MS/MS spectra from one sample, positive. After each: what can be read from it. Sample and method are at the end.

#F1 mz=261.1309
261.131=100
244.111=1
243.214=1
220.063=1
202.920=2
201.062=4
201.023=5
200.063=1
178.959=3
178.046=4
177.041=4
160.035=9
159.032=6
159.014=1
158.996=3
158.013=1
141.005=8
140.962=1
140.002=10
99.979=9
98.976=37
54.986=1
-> Likely calcium adduct ion: CaC10H25N2OS+. Retention 2.4 min.

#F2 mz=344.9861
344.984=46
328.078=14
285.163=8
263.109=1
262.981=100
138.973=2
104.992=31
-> Formula candidates: C11H9N2O7S2+ (score 0.13, explains 69%). Retention 0.5 min.

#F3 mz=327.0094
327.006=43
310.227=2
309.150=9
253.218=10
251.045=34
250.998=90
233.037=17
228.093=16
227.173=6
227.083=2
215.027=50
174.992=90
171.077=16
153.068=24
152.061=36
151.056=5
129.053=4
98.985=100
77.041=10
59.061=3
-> Ion C9H19Cl3O4P+, likely [M+H]+ of C9H18Cl3O4P; structure open. Retention 1.2 min.

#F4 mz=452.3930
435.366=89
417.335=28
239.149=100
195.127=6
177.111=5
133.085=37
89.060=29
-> Losses from the precursor: NH3 to 435.366. Low-mass fragments fit 89.060 C4H9O2+. Often a marker: 89.060 (polyethylene glycol unit); isomers are possible. Retention 2.3 min.

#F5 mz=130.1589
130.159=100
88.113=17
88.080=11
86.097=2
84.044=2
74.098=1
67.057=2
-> Best ion formula, uncertain: C8H20N+. The call may need more than this one scan. Retention 1.3 min.
Assigned peaks: 74.098 C4H12N+ (loss of C4H8); 86.097 C5H12N+ (loss of C3H8); 88.113 C5H14N+ (loss of C3H6); 130.159 precursor

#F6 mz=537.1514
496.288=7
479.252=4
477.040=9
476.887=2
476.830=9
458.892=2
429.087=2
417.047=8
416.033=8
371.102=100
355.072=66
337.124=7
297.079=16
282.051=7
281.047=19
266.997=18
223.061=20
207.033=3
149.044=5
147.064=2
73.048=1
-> Reads as siloxane background ion. Retention 3.0 min.

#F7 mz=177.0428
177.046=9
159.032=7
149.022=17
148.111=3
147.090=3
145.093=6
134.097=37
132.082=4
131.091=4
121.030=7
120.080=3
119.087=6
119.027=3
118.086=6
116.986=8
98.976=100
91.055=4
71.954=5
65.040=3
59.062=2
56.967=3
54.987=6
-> Likely calcium adduct ion: CaC5H13O4+. A better scan would help confirm this. Retention 2.4 min.

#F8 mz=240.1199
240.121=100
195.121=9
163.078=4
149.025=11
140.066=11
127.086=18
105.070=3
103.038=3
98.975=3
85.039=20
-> Low-mass fragments fit 103.038 C4H7O3+. Retention 0.6 min.

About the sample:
Run type: standard
Material: lipid standards
Dataset: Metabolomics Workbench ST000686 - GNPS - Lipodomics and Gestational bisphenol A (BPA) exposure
